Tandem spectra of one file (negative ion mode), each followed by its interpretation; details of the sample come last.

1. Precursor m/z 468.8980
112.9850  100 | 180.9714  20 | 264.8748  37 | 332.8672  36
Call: Likely inorganic or metal-containing ion. Confidence 0.80. RT 321 s. Collision energy 25.

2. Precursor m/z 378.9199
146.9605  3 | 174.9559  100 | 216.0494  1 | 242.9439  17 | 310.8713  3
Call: Likely inorganic or metal-containing ion. Confidence 0.80. RT 321 s. Collision energy 25.

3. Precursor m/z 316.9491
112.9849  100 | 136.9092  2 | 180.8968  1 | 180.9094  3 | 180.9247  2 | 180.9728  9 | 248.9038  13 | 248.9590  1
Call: Likely inorganic or metal-containing ion. Confidence 0.80. RT 321 s. Collision energy 25.

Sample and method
Organism or sample type: Homo sapiens
Mass spectrometer: ABI Sciex 6600 TripleTOF
Run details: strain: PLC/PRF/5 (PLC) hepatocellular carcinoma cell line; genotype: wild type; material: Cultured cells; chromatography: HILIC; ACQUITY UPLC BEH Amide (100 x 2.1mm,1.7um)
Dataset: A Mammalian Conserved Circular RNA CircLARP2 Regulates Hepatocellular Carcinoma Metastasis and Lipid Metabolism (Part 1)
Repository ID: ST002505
